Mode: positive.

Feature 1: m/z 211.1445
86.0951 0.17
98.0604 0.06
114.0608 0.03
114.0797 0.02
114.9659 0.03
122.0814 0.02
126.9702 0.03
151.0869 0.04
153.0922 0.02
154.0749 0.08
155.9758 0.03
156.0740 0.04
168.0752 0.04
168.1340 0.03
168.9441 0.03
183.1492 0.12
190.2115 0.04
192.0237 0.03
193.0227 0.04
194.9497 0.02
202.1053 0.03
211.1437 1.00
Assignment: C11H19N2O2+; most likely C11H18N2O2 as [M+H]+. No structure assigned. Likely class: Carboxylic acids and derivatives. (p = 0.80). tR 3.7 min.
Peak assignments: 211.1437: C11H19N2O2+ (precursor) | 183.1492: C10H19N2O+ (CO lost) | 153.0922: C9H13O2+ (C2H6N2 lost) | 151.0869: C8H11N2O+ (C3H8O lost) | 98.0604: C5H8NO+ (C6H11NO lost) | 86.0951: C5H12N+ (C6H7NO2 lost)
Structure candidates for C11H18N2O2 [M+H]+, most likely first: 0.19 Cyclo(proline-leucine), CC(C)CC1NC(=O)C2CCCN2C1=O | 0.81 none of these

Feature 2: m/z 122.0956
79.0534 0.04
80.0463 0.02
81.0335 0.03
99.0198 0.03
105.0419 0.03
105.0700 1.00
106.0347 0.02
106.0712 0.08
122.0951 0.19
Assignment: The ion is C8H12N+. Likely class: Benzene and substituted derivatives. This scan alone may not settle the call. (p = 0.98). tR 3.7 min.
Peak assignments: 122.0951: C8H12N+ (precursor) | 105.0700: C8H9+ (NH3 lost)

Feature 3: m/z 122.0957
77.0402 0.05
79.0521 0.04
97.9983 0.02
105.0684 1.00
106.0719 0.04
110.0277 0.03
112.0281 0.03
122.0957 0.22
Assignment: The ion is C8H12N+. Likely class: Benzene and substituted derivatives. This scan alone may not settle the call. (p = 0.98). tR 3.7 min.
Peak assignments: 122.0957: C8H12N+ (precursor) | 105.0684: C8H9+ (NH3 lost)

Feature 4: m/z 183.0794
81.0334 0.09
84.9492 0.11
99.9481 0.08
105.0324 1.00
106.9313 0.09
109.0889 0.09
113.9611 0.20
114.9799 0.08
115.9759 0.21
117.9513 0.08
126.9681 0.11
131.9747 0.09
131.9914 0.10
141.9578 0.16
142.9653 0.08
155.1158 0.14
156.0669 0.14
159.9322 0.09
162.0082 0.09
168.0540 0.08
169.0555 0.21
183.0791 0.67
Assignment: The ion is C13H11O+. This scan alone may not settle the call. tR 3.9 min.

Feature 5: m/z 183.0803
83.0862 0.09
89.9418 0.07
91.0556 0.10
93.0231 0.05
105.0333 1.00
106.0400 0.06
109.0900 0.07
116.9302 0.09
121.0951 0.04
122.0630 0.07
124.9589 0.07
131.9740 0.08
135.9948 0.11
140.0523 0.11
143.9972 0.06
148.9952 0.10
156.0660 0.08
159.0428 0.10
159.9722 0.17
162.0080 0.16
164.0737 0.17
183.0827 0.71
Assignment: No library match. Formula candidates: C13H11O+ (27% of fragment height). Mass differences fit C6H6 to 105.0333. tR 3.9 min.

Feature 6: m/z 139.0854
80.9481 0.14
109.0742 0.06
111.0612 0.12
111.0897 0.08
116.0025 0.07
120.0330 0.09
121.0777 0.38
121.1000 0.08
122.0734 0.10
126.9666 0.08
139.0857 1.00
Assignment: The ion is C7H11N2O+. This scan alone may not settle the call. tR 3.9 min.

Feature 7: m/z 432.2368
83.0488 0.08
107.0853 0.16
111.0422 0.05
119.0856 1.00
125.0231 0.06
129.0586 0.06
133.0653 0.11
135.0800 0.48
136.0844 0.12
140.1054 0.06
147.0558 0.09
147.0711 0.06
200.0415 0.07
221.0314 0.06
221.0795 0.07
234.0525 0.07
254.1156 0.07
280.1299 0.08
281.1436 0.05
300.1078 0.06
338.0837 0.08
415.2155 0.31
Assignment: Ion formula probably C24H34NO6+. (p = 0.83). tR 4.0 min.
Peak assignments: 254.1156: C16H16NO2+ (C8H18O4 lost) | 234.0525: C15H8NO2+ (C9H26O4 lost) | 221.0795: C12H13O4+ | 140.1054: C8H14NO+ | 135.0800: C9H11O+ | 133.0653: C9H9O+ | 125.0231: C6H5O3+ | 119.0856: C9H11+ | 111.0422: C6H7O2+ | 107.0853: C8H11+ | 83.0488: C5H7O+

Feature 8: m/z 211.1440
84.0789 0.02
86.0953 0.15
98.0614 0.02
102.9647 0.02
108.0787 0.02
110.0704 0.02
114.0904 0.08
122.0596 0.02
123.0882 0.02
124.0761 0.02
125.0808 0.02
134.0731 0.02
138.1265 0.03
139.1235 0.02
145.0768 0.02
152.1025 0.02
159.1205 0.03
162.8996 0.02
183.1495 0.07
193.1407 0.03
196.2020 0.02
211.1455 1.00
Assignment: [M+H]+ of C11H18N2O2; a weak lead is Cyclo(proline-leucine), CC(C)CC1NC(=O)C2CCCN2C1=O or something close to it. Likely class: Carboxylic acids and derivatives. (p = 0.60). tR 4.2 min.
Peak assignments: 211.1455: C11H19N2O2+ (precursor) | 183.1495: C10H19N2O+ (CO lost) | 145.0768: C9H9N2+ (C2H10O2 lost) | 139.1235: C8H15N2+ (C3H4O2 lost) | 138.1265: C9H16N+ (C2H3NO2 lost) | 124.0761: C7H10NO+ (C4H9NO lost) | 122.0596: C7H8NO+ (C4H11NO lost) | 114.0904: C6H12NO+ (C5H7NO lost) | 98.0614: C5H8NO+ (C6H11NO lost) | 86.0953: C5H12N+ (C6H7NO2 lost) | 84.0789: C5H10N+ (C6H9NO2 lost)
Structure candidates for C11H18N2O2 [M+H]+, most likely first: 0.39 Cyclo(proline-leucine), CC(C)CC1NC(=O)C2CCCN2C1=O | 0.06 CCCCC1NC(=O)C2CCCN2C1=O | 0.55 none of these

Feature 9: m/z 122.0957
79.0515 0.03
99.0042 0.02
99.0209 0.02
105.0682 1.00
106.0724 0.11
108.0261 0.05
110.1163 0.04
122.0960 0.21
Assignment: The ion is C8H12N+. This scan alone may not settle the call. (p = 0.96). tR 4.3 min.
Peak assignments: 122.0960: C8H12N+ (precursor) | 105.0682: C8H9+ (NH3 lost)

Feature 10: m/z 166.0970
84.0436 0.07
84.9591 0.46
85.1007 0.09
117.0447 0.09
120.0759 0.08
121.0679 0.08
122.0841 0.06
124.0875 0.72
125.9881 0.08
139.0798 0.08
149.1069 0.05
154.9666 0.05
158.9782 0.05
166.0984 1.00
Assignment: C8H12N3O+; most likely C8H11N3O as [M+H]+. No structure assigned. This scan alone may not settle the call. (p = 0.89). tR 4.4 min.
Peak assignments: 166.0984: C8H12N3O+ (precursor) | 124.0875: C6H10N3+ (C2H2O lost) | 117.0447: C7H5N2+ (CH7NO lost) | 84.0436: C4H6NO+ (C4H6N2 lost)
Structure candidates for C8H11N3O [M+H]+, most likely first: 0.30 N-(4,6-dimethylpyrimidin-2-yl)acetamide, CC(=O)Nc1nc(C)cc(C)n1 | 0.70 none of these

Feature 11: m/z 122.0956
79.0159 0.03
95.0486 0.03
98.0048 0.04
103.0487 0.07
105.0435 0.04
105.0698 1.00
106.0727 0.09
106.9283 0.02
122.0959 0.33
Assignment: The ion is C8H12N+. Likely class: Benzene and substituted derivatives. This scan alone may not settle the call. (p = 0.97). tR 4.5 min.
Peak assignments: 122.0959: C8H12N+ (precursor) | 105.0698: C8H9+ (NH3 lost)

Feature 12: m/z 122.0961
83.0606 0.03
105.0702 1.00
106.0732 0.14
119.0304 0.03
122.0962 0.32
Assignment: The ion is C8H12N+. Likely class: Benzene and substituted derivatives. This scan alone may not settle the call. (p = 0.93). tR 4.6 min.
Peak assignments: 122.0962: C8H12N+ (precursor) | 105.0702: C8H9+ (NH3 lost)

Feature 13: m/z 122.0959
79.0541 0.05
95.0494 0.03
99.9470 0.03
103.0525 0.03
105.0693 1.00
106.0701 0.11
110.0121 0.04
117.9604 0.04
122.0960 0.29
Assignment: The ion is C8H12N+. Likely class: Benzene and substituted derivatives. This scan alone may not settle the call. (p = 0.97). tR 4.7 min.
Peak assignments: 122.0960: C8H12N+ (precursor) | 105.0693: C8H9+ (NH3 lost) | 79.0541: C6H7+ (C2H5N lost)

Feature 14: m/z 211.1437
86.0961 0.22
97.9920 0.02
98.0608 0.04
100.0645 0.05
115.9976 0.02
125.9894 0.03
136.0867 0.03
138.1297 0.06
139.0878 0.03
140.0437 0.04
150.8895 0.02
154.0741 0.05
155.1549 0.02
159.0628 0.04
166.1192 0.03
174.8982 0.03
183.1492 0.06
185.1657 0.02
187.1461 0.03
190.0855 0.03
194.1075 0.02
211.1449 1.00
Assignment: [M+H]+ of C11H18N2O2; a weak lead is Cyclo(proline-leucine), CC(C)CC1NC(=O)C2CCCN2C1=O or something close to it. Likely class: Carboxylic acids and derivatives. This scan alone may not settle the call. (p = 0.57). tR 4.8 min.
Peak assignments: 211.1449: C11H19N2O2+ (precursor) | 183.1492: C10H19N2O+ (CO lost) | 155.1549: C9H19N2+ (C2O2 lost) | 139.0878: C7H11N2O+ (C4H8O lost) | 98.0608: C5H8NO+ (C6H11NO lost) | 86.0961: C5H12N+ (C6H7NO2 lost)
Structure candidates for C11H18N2O2 [M+H]+, most likely first: 0.57 Cyclo(proline-leucine), CC(C)CC1NC(=O)C2CCCN2C1=O | 0.43 none of these

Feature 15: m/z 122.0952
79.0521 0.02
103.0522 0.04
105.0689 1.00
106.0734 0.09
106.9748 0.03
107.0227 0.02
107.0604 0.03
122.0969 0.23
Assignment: The ion is C8H12N+. Likely class: Benzene and substituted derivatives. This scan alone may not settle the call. (p = 0.98). tR 4.8 min.
Peak assignments: 122.0969: C8H12N+ (precursor) | 105.0689: C8H9+ (NH3 lost)

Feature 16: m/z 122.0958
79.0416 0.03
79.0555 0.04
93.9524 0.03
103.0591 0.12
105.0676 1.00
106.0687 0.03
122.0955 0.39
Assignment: The ion is C8H12N+. This scan alone may not settle the call. tR 5.0 min.

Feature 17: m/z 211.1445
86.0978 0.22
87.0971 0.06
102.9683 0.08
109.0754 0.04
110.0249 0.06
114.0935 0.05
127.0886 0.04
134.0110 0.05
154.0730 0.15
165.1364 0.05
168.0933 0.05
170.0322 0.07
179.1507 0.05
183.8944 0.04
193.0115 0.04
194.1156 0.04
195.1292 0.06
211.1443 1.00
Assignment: C11H19N2O2+; most likely C11H18N2O2 as [M+H]+. No structure assigned. tR 5.3 min.

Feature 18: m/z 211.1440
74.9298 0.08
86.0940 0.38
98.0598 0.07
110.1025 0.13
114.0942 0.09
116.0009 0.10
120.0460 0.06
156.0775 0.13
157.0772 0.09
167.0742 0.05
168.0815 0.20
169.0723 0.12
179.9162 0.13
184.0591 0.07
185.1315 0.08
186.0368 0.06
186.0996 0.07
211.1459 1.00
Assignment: The ion is C11H19N2O2+. This scan alone may not settle the call. Some main peaks are unassigned, so the spectrum may be mixed. tR 5.3 min.

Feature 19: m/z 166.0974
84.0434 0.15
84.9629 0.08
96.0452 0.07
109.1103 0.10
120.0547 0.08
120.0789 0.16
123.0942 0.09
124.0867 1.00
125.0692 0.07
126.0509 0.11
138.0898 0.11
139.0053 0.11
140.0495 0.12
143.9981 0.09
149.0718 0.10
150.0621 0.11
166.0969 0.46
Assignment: C8H12N3O+; most likely C8H11N3O as [M+H]+. No structure assigned. (p = 0.79). tR 5.5 min.
Peak assignments: 166.0969: C8H12N3O+ (precursor) | 149.0718: C8H9N2O+ (NH3 lost) | 125.0692: C6H9N2O+ (C2H3N lost) | 124.0867: C6H10N3+ (C2H2O lost) | 120.0547: C6H6N3+ (C2H6O lost) | 96.0452: C5H6NO+ (C3H6N2 lost) | 84.0434: C4H6NO+ (C4H6N2 lost)
Structure candidates for C8H11N3O [M+H]+, most likely first: 0.04 CC(=O)Nc1ccc(C)c(N)n1 (in silico) | 0.04 CC(=O)Nc1cc(C)cc(N)n1 (in silico) | 0.03 CC(=O)Nc1nc(N)ccc1C (in silico) | 0.89 none of these

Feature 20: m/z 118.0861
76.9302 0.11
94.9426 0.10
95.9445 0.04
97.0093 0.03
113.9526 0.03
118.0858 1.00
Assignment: The ion is C5H12NO2+. This scan alone may not settle the call. tR 6.0 min.

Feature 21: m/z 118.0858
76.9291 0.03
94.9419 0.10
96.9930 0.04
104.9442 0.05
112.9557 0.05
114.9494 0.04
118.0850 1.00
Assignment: Ion formula probably C5H12NO2+. This scan alone may not settle the call. tR 6.0 min.

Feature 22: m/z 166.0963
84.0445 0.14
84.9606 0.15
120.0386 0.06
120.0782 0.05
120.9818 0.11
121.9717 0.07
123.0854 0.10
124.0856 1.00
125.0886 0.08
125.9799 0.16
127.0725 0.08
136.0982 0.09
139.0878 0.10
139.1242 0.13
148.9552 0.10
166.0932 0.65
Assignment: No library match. Formula candidates: C8H12N3O+ (42% of fragment height). Mass differences fit C2H2O to 124.0856. Small ions: 84.0445 C4H6NO+. tR 6.0 min.

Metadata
Organism listed for the study: Escherichia coli
Instrument: maXis 4G
Study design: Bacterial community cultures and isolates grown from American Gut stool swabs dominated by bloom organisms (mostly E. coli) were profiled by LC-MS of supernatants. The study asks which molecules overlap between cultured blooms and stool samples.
Medium: tryptic soy broth
Extract: solid-phase extraction, methanol eluate
Material: culture supernatant
Dataset: AMG Bloom Attack
Accession: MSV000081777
